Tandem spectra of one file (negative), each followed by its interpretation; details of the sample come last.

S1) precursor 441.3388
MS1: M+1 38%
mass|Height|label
117.0335|25|C8H5O-
145.0306|22|
441.3355|100|precursor
Assignment: Likely formula C29H46O3 ([M-H]-, ion C29H45O3-). This scan alone may not settle the call. (p = 0.92). RT 10.8 min. CE 30.
Possible structures for C29H46O3 [M-H]- (probability): CCCCCCCCC=CCCCCCCCCCCOC(=O)C=Cc1ccc(O)cc1 (in silico), p=0.11; not listed, p=0.89

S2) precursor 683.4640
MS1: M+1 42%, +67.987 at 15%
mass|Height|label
255.2334|36|C16H31O2-
277.2165|100|C18H29O2-
423.2458|12|
Assignment: Likely formula C38H69O8P ([M-H]-, ion C38H68O8P-). (p = 0.98). RT 10.8 min. CE 30.
Possible structures for C38H69O8P [M-H]- (probability): CCCCCC=CCC=CCC=CCCCCC(=O)OC(COC(=O)CCCCCCCCCCCCCCC)COP(=O)(O)OC (in silico), p=0.10; CCC=CCC=CCC=CCCCCCCCC(=O)OCC(COP(=O)(O)OC)OC(=O)CCCCCCCCCCCCCCC (in silico), p=0.07; not listed, p=0.83

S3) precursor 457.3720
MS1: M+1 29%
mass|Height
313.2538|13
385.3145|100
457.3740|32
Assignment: Tentative composition C30H49O3-. This scan alone may not settle the call. RT 10.8 min. CE 30.

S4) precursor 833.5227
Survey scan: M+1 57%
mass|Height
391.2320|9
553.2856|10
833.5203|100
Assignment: Tentative composition C43H78O13P-. RT 10.8 min. CE 30.

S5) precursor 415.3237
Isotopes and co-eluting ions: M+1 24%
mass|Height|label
119.0506|14|C8H7O-
145.0292|24|C9H5O2-
163.0393|15|C9H7O3-
415.3229|100|precursor
Assignment: Likely formula C27H44O3 ([M-H]-, ion C27H43O3-). Likely class: Cinnamic acids and derivatives. (p = 0.81). RT 10.8 min. CE 30.
Possible structures for C27H44O3 [M-H]- (probability): Octadecyl cis-p-coumarate, CCCCCCCCCCCCCCCCCCOC(=O)C=Cc1ccc(O)cc1, p=0.43; octadecan-5-yl 3-(4-hydroxyphenyl)prop-2-enoate, CCCCCCCCCCCCCC(CCCC)OC(=O)C=Cc1ccc(O)cc1, p=0.06; not listed, p=0.51

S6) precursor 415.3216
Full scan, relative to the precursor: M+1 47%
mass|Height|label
123.2659|7|
145.0287|31|C9H5O2-
415.3226|100|precursor
Assignment: Likely formula C27H44O3 ([M-H]-, ion C27H43O3-). This scan alone may not settle the call. (p = 0.76). RT 10.8 min. CE 30.
Possible structures for C27H44O3 [M-H]- (probability): Octadecyl cis-p-coumarate, CCCCCCCCCCCCCCCCCCOC(=O)C=Cc1ccc(O)cc1, p=0.31; octadecan-5-yl 3-(4-hydroxyphenyl)prop-2-enoate, CCCCCCCCCCCCCC(CCCC)OC(=O)C=Cc1ccc(O)cc1, p=0.05; not listed, p=0.64

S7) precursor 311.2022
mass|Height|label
149.0964|100|C10H13O-
183.0108|22|
Assignment: Likely formula C21H28O2 ([M-H]-, ion C21H27O2-). Likely class: Benzene and substituted derivatives. (p = 0.78). RT 10.8 min. CE 30.
Possible structures for C21H28O2 [M-H]- (probability): 2-[(3,5-diethyl-2-hydroxyphenyl)methyl]-4,6-diethylphenol, CCc1cc(CC)c(O)c(Cc2cc(CC)cc(CC)c2O)c1, p=0.10; Cc1cc(Cc2cc(C)c(C(C)C)cc2O)c(O)cc1C(C)C, p=0.07; 2-tert-butyl-6-[(3-tert-butyl-2-hydroxyphenyl)methyl]phenol, CC(C)(C)c1cccc(Cc2cccc(C(C)(C)C)c2O)c1O, p=0.06; 4-tert-butyl-2-[(5-tert-butyl-2-hydroxyphenyl)methyl]phenol, CC(C)(C)c1ccc(O)c(Cc2cc(C(C)(C)C)ccc2O)c1, p=0.06; not listed, p=0.71

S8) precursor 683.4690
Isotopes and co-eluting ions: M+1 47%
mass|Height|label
255.2345|40|
277.2179|100|C18H29O2-
683.4701|13|precursor
Assignment: Likely formula C38H69O8P ([M-H]-, ion C38H68O8P-). Likely class: Glycerophospholipids. (p = 0.98). RT 10.9 min. CE 30.
Possible structures for C38H69O8P [M-H]- (probability): CCCCCC=CCC=CCC=CCCCCC(=O)OC(COC(=O)CCCCCCCCCCCCCCC)COP(=O)(O)OC (in silico), p=0.10; CCC=CCC=CCC=CCCCCCCCC(=O)OCC(COP(=O)(O)OC)OC(=O)CCCCCCCCCCCCCCC (in silico), p=0.07; not listed, p=0.83

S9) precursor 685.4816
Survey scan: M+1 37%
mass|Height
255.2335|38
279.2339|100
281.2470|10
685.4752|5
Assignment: Likely formula C38H71O8P ([M-H]-, ion C38H70O8P-). RT 10.9 min. CE 30.

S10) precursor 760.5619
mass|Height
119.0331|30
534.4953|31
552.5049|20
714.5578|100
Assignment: Ion formula C41H78NO11-; adduct and structure open. This scan alone may not settle the call. RT 10.9 min. CE 30.

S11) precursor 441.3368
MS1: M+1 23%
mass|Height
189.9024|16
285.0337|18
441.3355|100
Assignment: Tentative composition C29H45O3-. This scan alone may not settle the call. RT 10.9 min. CE 30.

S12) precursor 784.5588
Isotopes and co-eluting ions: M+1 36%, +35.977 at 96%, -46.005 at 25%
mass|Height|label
558.4884|46|C36H64NO3-
738.5527|100|C42H76NO9- (loss of CH2O2)
Assignment: Tentative composition C43H78NO11-. (p = 0.83). RT 10.9 min. CE 30.

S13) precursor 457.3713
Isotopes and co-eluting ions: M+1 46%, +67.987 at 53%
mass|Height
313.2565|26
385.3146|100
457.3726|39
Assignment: Tentative composition C30H49O3-. This scan alone may not settle the call. RT 11.0 min. CE 30.

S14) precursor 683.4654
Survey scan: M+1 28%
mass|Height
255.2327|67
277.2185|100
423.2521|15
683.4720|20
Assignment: Ion formula C38H68O8P-; adduct and structure open. RT 11.0 min. CE 30.

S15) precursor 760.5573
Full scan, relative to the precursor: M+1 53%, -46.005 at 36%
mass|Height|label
552.5047|39|
714.5505|100|C40H76NO9- (loss of CH2O2)
Assignment: Ion formula C41H78NO11-; adduct and structure open. (p = 0.98). RT 11.0 min. CE 30.

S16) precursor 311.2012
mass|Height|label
149.0973|100|C10H13O-
183.0119|42|
Assignment: Likely formula C21H28O2 ([M-H]-, ion C21H27O2-). Likely class: Benzene and substituted derivatives. (p = 0.78). RT 11.0 min. CE 30.
Possible structures for C21H28O2 [M-H]- (probability): 2-[(3,5-diethyl-2-hydroxyphenyl)methyl]-4,6-diethylphenol, CCc1cc(CC)c(O)c(Cc2cc(CC)cc(CC)c2O)c1, p=0.10; Cc1cc(Cc2cc(C)c(C(C)C)cc2O)c(O)cc1C(C)C, p=0.07; 2-tert-butyl-6-[(3-tert-butyl-2-hydroxyphenyl)methyl]phenol, CC(C)(C)c1cccc(Cc2cccc(C(C)(C)C)c2O)c1O, p=0.06; 4-tert-butyl-2-[(5-tert-butyl-2-hydroxyphenyl)methyl]phenol, CC(C)(C)c1ccc(O)c(Cc2cc(C(C)(C)C)ccc2O)c1, p=0.06; not listed, p=0.71

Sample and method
Sample origin: Ipomoea batatas
Mass spectrometer: Shimadzu LCMS-9030
Method: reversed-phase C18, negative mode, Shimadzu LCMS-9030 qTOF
Strain: Blesbok
Material: leaves
Extract: 80% methanol
Run details: sample source: leaves Biological Replication; number: 4
Dataset: Metabolomic profiles of sweet potato (Ipomoea batatas) cultivars: Insights into biochemical differences
